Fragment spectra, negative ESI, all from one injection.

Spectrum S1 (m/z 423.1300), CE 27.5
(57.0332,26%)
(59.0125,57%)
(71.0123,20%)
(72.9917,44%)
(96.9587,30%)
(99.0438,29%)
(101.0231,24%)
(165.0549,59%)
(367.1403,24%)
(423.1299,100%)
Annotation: No annotation.

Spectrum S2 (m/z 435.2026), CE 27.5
(59.0124,100%)
(101.0231,4%)
(269.1911,13%) = C19H25O-
(313.1815,15%) = C20H25O3-
(331.1917,11%) = C20H27O4-
(349.2023,24%) = C20H29O5- (loss of C3H2O3)
(373.2023,9%) = C22H29O5- (loss of CH2O3)
(391.2131,89%) = C22H31O6- (loss of CO2)
(392.2161,6%)
(397.1861,4%)
Annotation: C23H31O8-; most likely C23H32O8 as [M-H]-. No structure assigned. Confidence 0.94.

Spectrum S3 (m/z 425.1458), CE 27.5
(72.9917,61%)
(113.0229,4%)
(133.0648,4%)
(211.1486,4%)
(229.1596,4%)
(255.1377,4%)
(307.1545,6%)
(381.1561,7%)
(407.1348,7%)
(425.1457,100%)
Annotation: Best ion formula, uncertain: C20H25O10-.

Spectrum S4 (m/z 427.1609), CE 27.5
(72.9916,100%)
(151.0753,29%)
(179.0343,29%) = C9H7O4-
(179.0704,49%)
(211.0971,25%) = C11H15O4-
(291.1604,40%) = C17H23O4-
(317.1395,23%) = C18H21O5-
(335.1501,77%) = C18H23O6- (loss of C2H4O4)
(353.1607,97%) = C18H25O7- (loss of C2H2O3)
(427.1602,25%) = precursor
Annotation: C20H27O10-; most likely C20H28O10 as [M-H]-. No structure assigned. Confidence 0.92.

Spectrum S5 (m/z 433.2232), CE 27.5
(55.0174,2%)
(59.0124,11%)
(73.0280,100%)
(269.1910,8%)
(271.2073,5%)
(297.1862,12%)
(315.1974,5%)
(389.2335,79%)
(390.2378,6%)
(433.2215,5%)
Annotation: Best ion formula, uncertain: C24H33O7-.

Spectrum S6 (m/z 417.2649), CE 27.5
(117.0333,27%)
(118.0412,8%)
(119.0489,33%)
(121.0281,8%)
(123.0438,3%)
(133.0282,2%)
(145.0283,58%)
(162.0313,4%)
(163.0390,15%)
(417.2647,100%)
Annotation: By mass alone: 118.0412 C6H4N3-. Tentative formulas, best first: C18H37N6O3S-, score 0.11.

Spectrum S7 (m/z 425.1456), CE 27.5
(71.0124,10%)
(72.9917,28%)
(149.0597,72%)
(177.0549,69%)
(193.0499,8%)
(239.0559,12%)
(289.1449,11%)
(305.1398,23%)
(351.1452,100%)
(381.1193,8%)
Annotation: C20H25O10-; most likely C20H26O10 as [M-H]-. No structure assigned.

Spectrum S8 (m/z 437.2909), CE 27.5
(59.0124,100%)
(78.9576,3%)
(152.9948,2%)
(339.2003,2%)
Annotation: Best ion formula, uncertain: C25H41O6-.

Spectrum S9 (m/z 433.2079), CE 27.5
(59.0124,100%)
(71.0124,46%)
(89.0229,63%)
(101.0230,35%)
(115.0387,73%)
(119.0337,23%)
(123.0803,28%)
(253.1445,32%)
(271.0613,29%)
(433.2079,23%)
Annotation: Best ion formula, uncertain: C20H33O10-. The call may need more than this one scan.

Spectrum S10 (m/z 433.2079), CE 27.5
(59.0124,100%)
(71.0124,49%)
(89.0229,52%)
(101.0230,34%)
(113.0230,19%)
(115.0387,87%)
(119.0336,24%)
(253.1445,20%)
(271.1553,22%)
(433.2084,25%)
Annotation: Best ion formula, uncertain: C20H33O10-. The call may need more than this one scan.

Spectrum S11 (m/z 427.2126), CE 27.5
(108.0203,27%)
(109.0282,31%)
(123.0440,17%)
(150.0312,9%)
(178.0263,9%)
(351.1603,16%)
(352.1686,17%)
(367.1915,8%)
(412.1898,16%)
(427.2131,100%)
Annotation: Best ion formula, uncertain: C25H31O6-.

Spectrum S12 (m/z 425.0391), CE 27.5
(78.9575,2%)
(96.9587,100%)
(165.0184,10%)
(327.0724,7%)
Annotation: Reads as inorganic or metal-containing ion. Confidence 0.80.

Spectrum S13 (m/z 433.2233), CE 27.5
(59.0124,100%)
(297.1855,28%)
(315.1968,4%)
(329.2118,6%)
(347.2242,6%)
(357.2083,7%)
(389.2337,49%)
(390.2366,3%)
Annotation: Composition C24H33O7-; not identified further.

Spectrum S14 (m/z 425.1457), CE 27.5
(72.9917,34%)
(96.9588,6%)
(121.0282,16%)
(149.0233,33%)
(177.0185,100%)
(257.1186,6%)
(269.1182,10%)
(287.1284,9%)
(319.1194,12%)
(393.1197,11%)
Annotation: C20H25O10-; most likely C20H26O10 as [M-H]-. No structure assigned.

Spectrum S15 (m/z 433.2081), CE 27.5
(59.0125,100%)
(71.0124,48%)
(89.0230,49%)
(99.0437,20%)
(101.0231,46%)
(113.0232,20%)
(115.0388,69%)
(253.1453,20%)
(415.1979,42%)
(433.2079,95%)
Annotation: Best ion formula, uncertain: C20H33O10-. The call may need more than this one scan.

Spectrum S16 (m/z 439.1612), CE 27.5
(59.0124,42%)
(61.9869,29%)
(72.9916,21%)
(173.0450,28%) = C7H9O5-
(217.1592,34%) = C15H21O-
(245.1547,48%) = C16H21O2-
(263.1659,12%) = C16H23O3-
(289.1449,13%) = C17H21O4-
(333.1336,40%) = C18H21O6-
(351.1451,100%) = C18H23O7- (loss of C3H4O3)
Annotation: Best ion formula, uncertain: C21H27O10-. Confidence 0.82.

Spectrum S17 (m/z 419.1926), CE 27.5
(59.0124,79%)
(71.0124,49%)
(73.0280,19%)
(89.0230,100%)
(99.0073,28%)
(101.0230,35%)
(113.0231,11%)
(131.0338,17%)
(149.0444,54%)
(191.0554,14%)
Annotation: Best ion formula, uncertain: C19H31O10-. The call may need more than this one scan.

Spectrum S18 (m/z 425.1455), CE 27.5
(72.9917,100%)
(87.0438,9%)
(335.1500,14%) = C18H23O6- (loss of C2H2O4)
(351.1449,24%) = C18H23O7- (loss of C2H2O3)
(363.1456,23%) = C19H23O7- (loss of CH2O3)
(369.1551,10%) = C18H25O8- (loss of C2O2)
(381.1560,45%) = C19H25O8- (loss of CO2)
(397.1501,18%) = C19H25O9- (loss of CO)
(407.1350,29%) = C20H23O9- (loss of H2O)
(425.1454,68%) = precursor
Annotation: Best ion formula, uncertain: C20H25O10-. Confidence 0.81.

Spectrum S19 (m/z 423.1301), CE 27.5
(72.9935,9%) = C2HO3-
(159.0444,9%) = C10H7O2-
(216.1147,8%)
(235.1702,9%)
(245.1546,14%) = C16H21O2-
(307.1550,9%) = C17H23O5-
(333.1346,10%) = C18H21O6- (loss of C2H2O4)
(351.1451,100%) = C18H23O7- (loss of C2O3)
(395.1348,28%) = C19H23O9- (loss of CO)
(423.1279,19%) = precursor
Annotation: Best ion formula, uncertain: C20H23O10-. Confidence 0.82.

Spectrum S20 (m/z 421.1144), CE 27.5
(72.9917,77%)
(186.0677,19%)
(201.0554,13%) = C12H9O3-
(202.0628,14%) = C12H10O3-•
(230.0580,26%) = C13H10O4-•
(243.1389,37%) = C16H19O2-
(259.1338,15%) = C16H19O3-
(271.1344,15%) = C17H19O3-
(287.1286,20%) = C17H19O4-
(421.1144,100%) = precursor
Annotation: C20H21O10-; most likely C20H22O10 as [M-H]-. No structure assigned. Confidence 0.95.
Chance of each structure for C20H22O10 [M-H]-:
  CC1=C2C(OC1=O)C(O)C13C4OC(=O)C21OC1OC(=O)C(O)C13C(C(C)(C)C)C4O 0.10
  none of these 0.90

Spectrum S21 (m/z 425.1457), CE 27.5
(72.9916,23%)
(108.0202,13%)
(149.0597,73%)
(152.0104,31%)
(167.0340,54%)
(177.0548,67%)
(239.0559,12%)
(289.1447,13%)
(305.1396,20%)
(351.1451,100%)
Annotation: C20H25O10-; most likely C20H26O10 as [M-H]-. No structure assigned.

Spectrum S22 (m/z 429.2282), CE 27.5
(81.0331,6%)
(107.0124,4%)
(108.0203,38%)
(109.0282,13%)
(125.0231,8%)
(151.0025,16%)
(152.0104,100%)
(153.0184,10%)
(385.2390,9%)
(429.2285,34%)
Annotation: C25H33O6-; most likely C25H34O6 as [M-H]-. No structure assigned.

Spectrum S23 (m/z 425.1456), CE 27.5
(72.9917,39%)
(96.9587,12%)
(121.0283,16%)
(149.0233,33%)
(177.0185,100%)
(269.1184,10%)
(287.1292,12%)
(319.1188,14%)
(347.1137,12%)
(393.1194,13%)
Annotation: C20H25O10-; most likely C20H26O10 as [M-H]-. No structure assigned.

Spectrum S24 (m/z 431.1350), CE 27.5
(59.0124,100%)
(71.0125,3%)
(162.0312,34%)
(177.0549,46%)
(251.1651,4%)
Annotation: Unassigned.

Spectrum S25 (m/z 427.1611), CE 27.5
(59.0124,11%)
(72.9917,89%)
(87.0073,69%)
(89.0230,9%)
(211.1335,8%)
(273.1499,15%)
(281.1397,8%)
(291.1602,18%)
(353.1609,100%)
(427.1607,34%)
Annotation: Best ion formula, uncertain: C20H27O10-.

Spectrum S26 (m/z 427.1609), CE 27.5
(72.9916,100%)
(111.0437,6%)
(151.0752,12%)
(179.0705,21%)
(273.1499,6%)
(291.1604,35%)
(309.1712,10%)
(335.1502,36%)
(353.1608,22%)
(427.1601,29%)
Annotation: C20H27O10-; most likely C20H28O10 as [M-H]-. No structure assigned.

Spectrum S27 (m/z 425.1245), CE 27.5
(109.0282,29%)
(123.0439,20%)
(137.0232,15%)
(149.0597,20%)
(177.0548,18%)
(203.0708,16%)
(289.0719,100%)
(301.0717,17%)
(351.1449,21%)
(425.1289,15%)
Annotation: Not annotated.

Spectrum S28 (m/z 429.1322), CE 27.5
(59.0122,5%)
(72.9916,8%)
(181.0860,9%)
(269.1544,4%) = C18H21O2-
(280.0750,5%)
(331.1563,5%) = C19H23O5- (loss of CH3ClO3)
(369.1006,8%)
(375.1450,4%) = C20H23O7- (loss of H3ClO)
(393.1556,56%) = C20H25O8- (loss of HCl)
(429.1322,100%) = precursor
Annotation: Best ion formula, uncertain: C20H26ClO8-. Confidence 0.79.

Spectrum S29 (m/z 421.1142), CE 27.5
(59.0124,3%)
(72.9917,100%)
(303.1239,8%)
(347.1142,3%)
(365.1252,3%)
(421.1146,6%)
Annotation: Best ion formula, uncertain: C20H21O10-.

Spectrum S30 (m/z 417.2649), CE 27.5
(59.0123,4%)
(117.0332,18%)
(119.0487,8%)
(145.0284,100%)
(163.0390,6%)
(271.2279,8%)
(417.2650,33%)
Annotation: Not annotated.

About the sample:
Study organism: Ginkgo biloba
Mass spectrometer: Q Exactive
Project: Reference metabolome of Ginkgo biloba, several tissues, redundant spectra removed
